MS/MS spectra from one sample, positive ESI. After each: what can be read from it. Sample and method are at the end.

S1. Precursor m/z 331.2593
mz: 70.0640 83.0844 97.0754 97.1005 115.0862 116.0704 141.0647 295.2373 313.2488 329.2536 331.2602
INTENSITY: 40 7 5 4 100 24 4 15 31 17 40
annotation: - - [C5H9N2+] - [C5H11N2O+] [C5H10NO2+] - [C17H31N2O2+ (loss of 2 H2O)] [C17H33N2O3+ (loss of H2O)] - -
Annotation?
[M+H]+ of C17H34N2O4; a weak lead is 3-hydroxylauroyl ornithine, CCCCCCCCCC(O)CC(=O)NC(CCCN)C(=O)O or something close to it. Likely class: Carboxylic acids and derivatives. (p = 0.60). Eluted at 452 s.
Structure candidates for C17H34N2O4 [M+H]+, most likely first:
- 3-hydroxylauroyl ornithine, CCCCCCCCCC(O)CC(=O)NC(CCCN)C(=O)O, p=60%
- something else, p=40%

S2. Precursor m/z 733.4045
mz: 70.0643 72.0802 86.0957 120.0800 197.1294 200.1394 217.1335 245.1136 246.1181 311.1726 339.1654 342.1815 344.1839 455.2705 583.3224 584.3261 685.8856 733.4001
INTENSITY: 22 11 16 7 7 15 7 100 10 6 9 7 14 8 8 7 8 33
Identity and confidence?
By mass alone: 72.0802 C4H10N+. Eluted at 469 s.

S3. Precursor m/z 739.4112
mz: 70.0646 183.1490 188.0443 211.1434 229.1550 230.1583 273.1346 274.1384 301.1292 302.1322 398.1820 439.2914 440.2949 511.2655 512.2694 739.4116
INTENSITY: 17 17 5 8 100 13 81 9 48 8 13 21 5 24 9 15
annotation: [C4H8N+] [C10H19N2O+] - [C11H19N2O2+] [C11H21N2O3+] - [C14H17N4O2+] - - - - - - [C26H35N6O5+] - [C37H55N8O8+ (precursor)]
What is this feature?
C37H55N8O8+; most likely C37H54N8O8 as [M+H]+. No structure assigned. Likely class: Carboxylic acids and derivatives. (p = 0.84). Eluted at 525 s.

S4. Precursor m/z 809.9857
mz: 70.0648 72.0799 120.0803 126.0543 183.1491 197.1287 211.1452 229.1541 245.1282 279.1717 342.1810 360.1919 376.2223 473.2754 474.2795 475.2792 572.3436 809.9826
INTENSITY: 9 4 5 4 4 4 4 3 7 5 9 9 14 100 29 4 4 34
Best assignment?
By mass alone: 70.0648 C4H8N+. Eluted at 489 s.

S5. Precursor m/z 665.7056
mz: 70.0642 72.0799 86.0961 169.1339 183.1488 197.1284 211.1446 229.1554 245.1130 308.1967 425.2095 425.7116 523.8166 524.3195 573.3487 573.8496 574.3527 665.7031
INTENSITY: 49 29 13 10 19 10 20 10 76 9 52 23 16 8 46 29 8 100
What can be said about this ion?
By mass alone: 169.1339 C9H17N2O+, 86.0961 C5H12N+. Commonly read as 86.0961 (leucine or isoleucine immonium), though other structures fit. Eluted at 463 s.

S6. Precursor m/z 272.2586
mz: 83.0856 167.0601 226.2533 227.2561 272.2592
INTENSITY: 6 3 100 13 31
annotation: [C6H11+] - [C15H32N+ (loss of CH2O2)] - [C16H34NO2+ (precursor)]
Which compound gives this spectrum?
[M+H]+ of C16H33NO2; a weak lead is 2-aminohexadecanoic acid, CCCCCCCCCCCCCCC(N)C(=O)O or something close to it. Likely class: Carboxylic acids and derivatives. (p = 0.53). Eluted at 638 s.
Structure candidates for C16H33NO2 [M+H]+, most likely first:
- 2-aminohexadecanoic acid, CCCCCCCCCCCCCCC(N)C(=O)O, p=53%
- something else, p=47%

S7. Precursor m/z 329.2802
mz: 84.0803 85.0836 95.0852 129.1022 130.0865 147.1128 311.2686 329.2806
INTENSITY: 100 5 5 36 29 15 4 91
annotation: [C5H10N+] - [C7H11+] [C6H13N2O+] [C6H12NO2+] [C6H15N2O2+] [C18H35N2O2+ (loss of H2O)] [C18H37N2O3+ (precursor)]
Best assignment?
[M+H]+ of C18H36N2O3; a weak lead is Lauroyl Lysine, CCCCCCCCCCCC(=O)NCCCCC(N)C(=O)O or something close to it. Likely class: Carboxylic acids and derivatives. (p = 0.63). Eluted at 527 s.
Structure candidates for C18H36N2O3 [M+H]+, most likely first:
- Lauroyl Lysine, CCCCCCCCCCCC(=O)NCCCCC(N)C(=O)O, p=63%
- Lys-C12:0, CCCCCCCCCCCC(=O)NC(CCCCN)C(=O)O, p=10%
- something else, p=27%

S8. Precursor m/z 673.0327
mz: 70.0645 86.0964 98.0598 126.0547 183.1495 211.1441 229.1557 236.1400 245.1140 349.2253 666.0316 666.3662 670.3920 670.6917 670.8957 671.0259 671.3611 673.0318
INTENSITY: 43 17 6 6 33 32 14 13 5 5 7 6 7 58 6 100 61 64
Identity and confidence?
By mass alone: 126.0547 C6H8NO2+, 98.0598 C5H8NO+, 86.0964 C5H12N+, 70.0645 C4H8N+. Commonly read as 86.0964 (leucine or isoleucine immonium), 70.0645 (proline immonium), though other structures fit. Eluted at 454 s.

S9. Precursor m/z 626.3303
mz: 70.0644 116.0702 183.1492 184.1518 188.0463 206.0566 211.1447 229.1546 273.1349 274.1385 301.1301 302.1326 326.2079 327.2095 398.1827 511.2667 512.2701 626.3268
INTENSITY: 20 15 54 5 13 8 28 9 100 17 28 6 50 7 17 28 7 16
annotation: [C4H8N+] [C5H10NO2+] [C10H19N2O+] - [C9H6N3O2+] [C9H8N3O3+] [C11H19N2O2+] [C11H21N2O3+] [C14H17N4O2+] - [C15H17N4O3+] - - - [C20H24N5O4+] [C26H35N6O5+] - [C31H44N7O7+ (precursor)]
What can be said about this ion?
C31H44N7O7+; most likely C31H43N7O7 as [M+H]+. No structure assigned. (p = 0.82). Eluted at 471 s.

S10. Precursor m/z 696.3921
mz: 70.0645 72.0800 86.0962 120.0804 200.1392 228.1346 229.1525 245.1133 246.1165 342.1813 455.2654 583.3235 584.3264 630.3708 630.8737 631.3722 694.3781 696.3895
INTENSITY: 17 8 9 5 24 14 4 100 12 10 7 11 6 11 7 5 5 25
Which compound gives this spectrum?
By mass alone: 86.0962 C5H12N+, 70.0645 C4H8N+. Commonly read as 70.0645 (proline immonium), though other structures fit. Eluted at 452 s.

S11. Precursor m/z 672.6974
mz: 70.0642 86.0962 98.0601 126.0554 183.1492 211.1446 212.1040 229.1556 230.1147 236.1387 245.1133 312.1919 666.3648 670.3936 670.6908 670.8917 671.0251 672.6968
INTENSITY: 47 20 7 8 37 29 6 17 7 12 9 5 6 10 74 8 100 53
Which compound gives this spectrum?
By mass alone: 126.0554 C6H8NO2+, 98.0601 C5H8NO+, 86.0962 C5H12N+. Commonly read as 86.0962 (leucine or isoleucine immonium), though other structures fit. Eluted at 452 s.

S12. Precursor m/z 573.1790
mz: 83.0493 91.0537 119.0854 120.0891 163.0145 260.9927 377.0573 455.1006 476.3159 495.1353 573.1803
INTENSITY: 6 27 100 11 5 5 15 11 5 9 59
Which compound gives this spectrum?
By mass alone: 119.0854 C9H11+, 91.0537 C7H7+, 83.0493 C5H7O+. Commonly read as 91.0537 (benzyl or tropylium), though other structures fit. Eluted at 614 s.

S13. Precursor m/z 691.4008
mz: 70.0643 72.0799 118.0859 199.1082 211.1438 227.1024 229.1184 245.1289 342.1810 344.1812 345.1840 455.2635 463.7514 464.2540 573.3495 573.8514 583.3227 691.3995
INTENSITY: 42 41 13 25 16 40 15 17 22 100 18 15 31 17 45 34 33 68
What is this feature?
By mass alone: 118.0859 C5H12NO2+. Eluted at 464 s.

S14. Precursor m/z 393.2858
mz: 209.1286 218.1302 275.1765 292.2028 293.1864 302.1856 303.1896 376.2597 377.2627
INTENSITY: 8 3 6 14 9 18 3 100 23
annotation: [C11H17N2O2+] - - [C16H26N3O2+] [C16H25N2O3+] - - [C21H34N3O3+ (loss of NH3)] -
Best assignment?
[M+NH4]+ of C21H33N3O3; best candidate, uncertain: CC(C)(C)C(=O)Nc1cc(NC(=O)C(C)(C)C)cc(NC(=O)C(C)(C)C)c1. Likely class: Benzene and substituted derivatives. (p = 0.67). Eluted at 570 s.
Structure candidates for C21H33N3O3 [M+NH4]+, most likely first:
- CC(C)(C)C(=O)Nc1cc(NC(=O)C(C)(C)C)cc(NC(=O)C(C)(C)C)c1, p=67%
- N-[3,5-bis(2-methylbutanoylamino)phenyl]-2-methylbutanamide, CCC(C)C(=O)Nc1cc(NC(=O)C(C)CC)cc(NC(=O)C(C)CC)c1, p=5%
- something else, p=28%

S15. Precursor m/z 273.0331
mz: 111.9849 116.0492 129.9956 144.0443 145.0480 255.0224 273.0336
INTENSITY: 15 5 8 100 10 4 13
annotation: [C4H2NOS+] [C8H6N+] [C4H4NO2S+] [C9H6NO+] - [C13H7N2O2S+ (loss of H2O)] [C13H9N2O3S+ (precursor)]
Annotation?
Likely Indolokine A5, O=C(O)c1csc(C(=O)c2c[nH]c3ccccc23)n1 (C13H8N2O3S, [M+H]+). Likely class: Indoles and derivatives. (p = 0.74). Eluted at 451 s.
Structure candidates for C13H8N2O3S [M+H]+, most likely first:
- Indolokine A5, O=C(O)c1csc(C(=O)c2c[nH]c3ccccc23)n1, p=74%
- 1H-indole-3-carbonyl 1,3-thiazole-4-carboxylate, O=C(OC(=O)c1c[nH]c2ccccc12)c1cscn1, p=3%
- something else, p=23%

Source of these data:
Organism: Burkholderia
Mass spectrometer: impact
Preparation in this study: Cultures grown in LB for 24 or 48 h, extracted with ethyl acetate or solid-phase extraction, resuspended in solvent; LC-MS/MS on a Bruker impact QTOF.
Strain: Burkholderia dolosa AU0645
Medium: LB
Time: 48 h
Extract: solid-phase extraction
Title: Burkholderia trimethoprim LB
Tags: Burkholderia, Trimethoprim
